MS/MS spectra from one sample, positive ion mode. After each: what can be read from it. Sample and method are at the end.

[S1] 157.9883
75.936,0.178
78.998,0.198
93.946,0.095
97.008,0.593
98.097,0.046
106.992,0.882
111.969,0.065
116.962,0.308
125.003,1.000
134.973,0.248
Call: Probably not a sample metabolite as such: calcium adduct ion, CaC5H5NONa+. (p = 0.66). Elutes at 13.1 min.

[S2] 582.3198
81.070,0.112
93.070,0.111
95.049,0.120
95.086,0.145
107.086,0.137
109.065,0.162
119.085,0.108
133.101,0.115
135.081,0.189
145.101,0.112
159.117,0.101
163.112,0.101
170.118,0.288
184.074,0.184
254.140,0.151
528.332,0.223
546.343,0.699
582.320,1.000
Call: Low-mass fragments fit 159.117 C12H15+, 135.081 C9H11O+, 133.101 C10H13+, 119.085 C9H11+, 109.065 C7H9O+, 107.086 C8H11+, 95.086 C7H11+, 95.049 C6H7O+, 93.070 C7H9+, 81.070 C6H9+. Elutes at 9.9 min.

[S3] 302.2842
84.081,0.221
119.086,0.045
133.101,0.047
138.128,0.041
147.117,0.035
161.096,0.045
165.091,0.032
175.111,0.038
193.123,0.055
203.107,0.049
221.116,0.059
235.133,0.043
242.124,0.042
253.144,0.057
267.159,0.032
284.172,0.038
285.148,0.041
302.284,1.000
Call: Tentative composition C21H36N+. Elutes at 9.5 min.

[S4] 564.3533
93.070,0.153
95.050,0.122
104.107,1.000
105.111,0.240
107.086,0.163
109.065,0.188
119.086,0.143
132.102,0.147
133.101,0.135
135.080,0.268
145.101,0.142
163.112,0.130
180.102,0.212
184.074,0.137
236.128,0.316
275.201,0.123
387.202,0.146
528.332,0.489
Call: Tentative composition C31H50NO8+. This scan alone may not settle the call. (p = 0.86). Elutes at 10.0 min.
Peaks: 93.070 C7H9+; 95.050 C6H7O+; 104.107 C5H14NO+; 107.086 C8H11+; 109.065 C7H9O+; 119.086 C9H11+; 132.102 C6H14NO2+; 133.101 C10H13+; 135.080 C9H11O+; 163.112 C11H15O+; 180.102 C10H14NO2+; 184.074 C9H12O4+•; 275.201 C18H27O2+; 387.202 C19H31O8+; 528.332 C31H46NO6+ (2 H2O lost)

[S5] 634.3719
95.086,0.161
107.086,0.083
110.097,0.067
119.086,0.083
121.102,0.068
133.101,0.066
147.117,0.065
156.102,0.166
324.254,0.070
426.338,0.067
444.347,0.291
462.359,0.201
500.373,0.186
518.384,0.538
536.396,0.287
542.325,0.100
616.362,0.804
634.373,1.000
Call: Candidate ion formulas, none certain: C31H57NO10P+ (score 0.62, explains 100%); C36H53NNaO7+ (score 0.31, explains 93%). If right, neutral C31H56NO10P, [M+H]+. Under C31H57NO10P+: fragment formulas: 616.362 C31H55NO9P+, 542.325 C28H49NO7P+, 536.396 C31H54NO6+, 462.359 C28H48NO4+, 444.347 C28H46NO3+, 426.338 C28H44NO2+, 324.254 C19H34NO3+, 156.102 C8H14NO2+, 147.117 C11H15+, 133.101 C10H13+, 121.102 C9H13+, 119.086 C9H11+, 110.097 C7H12N+, 107.086 C8H11+, 95.086 C7H11+. Precursor loses H2O to 616.362, H3PO4 to 536.396. Elutes at 9.2 min.

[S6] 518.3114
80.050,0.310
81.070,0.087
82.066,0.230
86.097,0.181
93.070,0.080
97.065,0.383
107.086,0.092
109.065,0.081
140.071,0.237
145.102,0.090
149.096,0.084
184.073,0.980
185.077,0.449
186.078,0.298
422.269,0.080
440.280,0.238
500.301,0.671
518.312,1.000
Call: Precursor loses H2O to 500.301. Low-mass fragments fit 149.096 C10H13O+, 109.065 C7H9O+, 107.086 C8H11+, 97.065 C6H9O+, 93.070 C7H9+, 86.097 C5H12N+, 82.066 C5H8N+, 81.070 C6H9+, 80.050 C5H6N+. Elutes at 9.4 min.

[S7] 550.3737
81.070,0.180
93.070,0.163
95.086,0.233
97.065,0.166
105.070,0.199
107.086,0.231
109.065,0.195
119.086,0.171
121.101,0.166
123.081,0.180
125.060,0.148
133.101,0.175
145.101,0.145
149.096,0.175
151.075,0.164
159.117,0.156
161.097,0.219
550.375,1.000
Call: Tentative composition C31H52NO7+. (p = 0.81). Elutes at 9.0 min.
Peaks: 81.070 C6H9+; 93.070 C7H9+; 95.086 C7H11+; 97.065 C6H9O+; 105.070 C8H9+; 107.086 C8H11+; 109.065 C7H9O+; 119.086 C9H11+; 121.101 C9H13+; 123.081 C8H11O+; 125.060 C7H9O2+; 133.101 C10H13+; 149.096 C10H13O+; 151.075 C9H11O2+; 159.117 C12H15+; 161.097 C11H13O+; 550.375 C31H52NO7+ (precursor)

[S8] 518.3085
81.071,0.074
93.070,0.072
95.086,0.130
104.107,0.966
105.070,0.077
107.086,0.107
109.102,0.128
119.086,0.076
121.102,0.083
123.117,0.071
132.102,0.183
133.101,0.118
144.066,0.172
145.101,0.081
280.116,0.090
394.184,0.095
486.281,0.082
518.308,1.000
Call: Tentative composition C27H45NNaO7+. This ion alone may not settle the call. (p = 0.84). Elutes at 10.8 min.
Peaks: 81.071 C6H9+; 93.070 C7H9+; 95.086 C7H11+; 104.107 C5H14NO+; 105.070 C8H9+; 107.086 C8H11+; 109.102 C8H13+; 119.086 C9H11+; 121.102 C9H13+; 123.117 C9H15+; 132.102 C6H14NO2+; 133.101 C10H13+; 144.066 C6H10NO3+; 280.116 C12H19NNaO5+; 394.184 C18H29NNaO7+; 518.308 C27H45NNaO7+ (precursor)

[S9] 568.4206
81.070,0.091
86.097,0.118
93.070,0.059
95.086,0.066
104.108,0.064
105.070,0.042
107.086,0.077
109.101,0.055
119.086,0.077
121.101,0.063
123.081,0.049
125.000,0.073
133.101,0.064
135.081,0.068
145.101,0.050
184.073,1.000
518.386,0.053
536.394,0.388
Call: Low-mass fragments fit 135.081 C9H11O+, 133.101 C10H13+, 121.101 C9H13+, 119.086 C9H11+, 109.101 C8H13+, 107.086 C8H11+, 104.108 C5H14NO+, 95.086 C7H11+, 93.070 C7H9+, 86.097 C5H12N+, 81.070 C6H9+. Elutes at 10.3 min.

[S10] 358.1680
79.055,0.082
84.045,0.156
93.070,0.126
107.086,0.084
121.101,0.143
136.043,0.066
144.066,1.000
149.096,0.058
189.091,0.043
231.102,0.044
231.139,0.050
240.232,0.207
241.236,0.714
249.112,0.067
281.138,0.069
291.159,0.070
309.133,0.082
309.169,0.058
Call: Low-mass fragments fit 144.066 C6H10NO3+, 121.101 C9H13+, 107.086 C8H11+, 93.070 C7H9+, 84.045 C4H6NO+, 79.055 C6H7+. Commonly read as 84.045 (glutamate or glutamine fragment), though other structures fit. Elutes at 9.1 min.

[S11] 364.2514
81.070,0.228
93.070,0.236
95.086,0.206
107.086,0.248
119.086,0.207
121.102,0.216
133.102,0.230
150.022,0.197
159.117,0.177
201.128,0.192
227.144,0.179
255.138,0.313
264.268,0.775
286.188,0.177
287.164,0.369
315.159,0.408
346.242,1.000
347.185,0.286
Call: Ion C18H38NO4S+, likely [M+H]+ of C18H37NO4S; structure open. This scan alone may not settle the call. (p = 0.84). Elutes at 10.0 min.
Possible structures for C18H37NO4S [M+H]+ (probability): 18% CCCCCCCCCCCCCC=CC(O)C(N)CS(=O)(=O)O (in silico); 82% none of these
Peaks: 81.070 C6H9+; 93.070 C7H9+; 95.086 C7H11+; 107.086 C8H11+; 119.086 C9H11+; 121.102 C9H13+; 133.102 C10H13+; 150.022 C4H8NO3S+; 159.117 C12H15+; 264.268 C18H34N+ (H4O4S lost); 346.242 C18H36NO3S+ (H2O lost)

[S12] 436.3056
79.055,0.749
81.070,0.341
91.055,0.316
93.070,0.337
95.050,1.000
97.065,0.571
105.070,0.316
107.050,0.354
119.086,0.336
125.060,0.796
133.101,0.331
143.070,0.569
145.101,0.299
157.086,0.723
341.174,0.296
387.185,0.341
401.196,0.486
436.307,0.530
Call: Tentative composition C25H42NO5+. (p = 0.81). Elutes at 8.7 min.
Peaks: 79.055 C6H7+; 81.070 C6H9+; 91.055 C7H7+; 93.070 C7H9+; 95.050 C6H7O+; 97.065 C6H9O+; 105.070 C8H9+; 107.050 C7H7O+; 119.086 C9H11+; 125.060 C7H9O2+; 133.101 C10H13+; 143.070 C7H11O3+; 436.307 C25H42NO5+ (precursor)

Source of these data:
Source given for the study: environmental samples
Mass spectrometer: Q Exactive
Preparation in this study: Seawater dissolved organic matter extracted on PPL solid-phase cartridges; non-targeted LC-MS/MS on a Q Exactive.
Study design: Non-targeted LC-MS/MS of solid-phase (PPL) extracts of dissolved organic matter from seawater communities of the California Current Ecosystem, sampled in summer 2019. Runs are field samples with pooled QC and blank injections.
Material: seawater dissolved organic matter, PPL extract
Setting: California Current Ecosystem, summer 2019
Extract: PPL solid-phase extraction
Title: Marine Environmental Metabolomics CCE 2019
